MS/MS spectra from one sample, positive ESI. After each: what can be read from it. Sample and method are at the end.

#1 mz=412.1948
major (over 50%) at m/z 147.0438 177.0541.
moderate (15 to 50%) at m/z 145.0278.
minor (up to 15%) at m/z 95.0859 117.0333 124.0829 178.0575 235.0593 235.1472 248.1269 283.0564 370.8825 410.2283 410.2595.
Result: [M+H]+ of C23H26N2O5; best candidate, uncertain: COc1cc(C=CC(=O)NCCCCNC(=O)C=Cc2ccc(O)cc2)ccc1O. What was isolated is the M+1 isotope of that ion. Confidence 0.52. tR 4.6 min.

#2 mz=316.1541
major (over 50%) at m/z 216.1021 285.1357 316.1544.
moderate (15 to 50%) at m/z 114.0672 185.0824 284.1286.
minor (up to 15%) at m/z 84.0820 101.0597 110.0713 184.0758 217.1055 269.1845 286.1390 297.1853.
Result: Mass differences fit CH4O to 284.1286. Ranked ion formulas (unconfirmed): C18H22NO4+ (score 0.69, explains 48%). Under C18H22NO4+: main product ions: 284.1286 C17H18NO3+, 216.1021 C13H14NO2+, 184.0758 C12H10NO+, 101.0597 C5H9O2+. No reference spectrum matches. tR 3.3 min.

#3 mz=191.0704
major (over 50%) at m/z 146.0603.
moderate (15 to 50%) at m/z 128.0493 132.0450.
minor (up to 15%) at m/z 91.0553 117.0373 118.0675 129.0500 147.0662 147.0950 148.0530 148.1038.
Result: Tentative composition C11H11O3+. Another ion of the same compound would help confirm this. Much of the strong signal is not assigned to this ion. tR 3.6 min.

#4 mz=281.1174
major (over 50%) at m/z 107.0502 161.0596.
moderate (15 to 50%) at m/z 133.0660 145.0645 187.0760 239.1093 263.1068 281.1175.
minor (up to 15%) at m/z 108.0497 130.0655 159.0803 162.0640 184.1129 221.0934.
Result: Tentative composition C18H17O3+. This spectrum alone may not be enough to confirm it. Confidence 0.66. tR 4.2 min.
Fragment ions: 281.1175 precursor | 263.1068 C18H15O2+ (H2O lost) | 187.0760 C12H11O2+ (C6H6O lost) | 161.0596 C10H9O2+ (C8H8O lost) | 159.0803 C11H11O+ (C7H6O2 lost) | 145.0645 C10H9O+ (C8H8O2 lost) | 107.0502 C7H7O+ (C11H10O2 lost)

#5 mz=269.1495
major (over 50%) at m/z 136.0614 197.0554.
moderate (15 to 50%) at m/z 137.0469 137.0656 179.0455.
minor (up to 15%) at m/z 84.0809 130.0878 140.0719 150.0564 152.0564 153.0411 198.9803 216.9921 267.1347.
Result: Tentative composition C13H21N2O4+. This spectrum alone may not be enough to confirm it. Confidence 0.75. tR 0.7 min.
Fragment ions: 197.0554 C8H9N2O4+ (C5H12 lost) | 137.0469 C7H7NO2+• | 136.0614 C4H10NO4+ (C9H11N lost) | 84.0809 C5H10N+ (C8H11NO4 lost)

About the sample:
Sample origin: Mus musculus
Instrument: maXis
Preparation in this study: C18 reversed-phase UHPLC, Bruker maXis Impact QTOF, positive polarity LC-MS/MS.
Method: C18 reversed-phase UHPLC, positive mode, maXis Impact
Data set: SEED - Role of type I and type II natural killer T (NKT) cells in NASH (Non-alcoholic steatohepatitis)
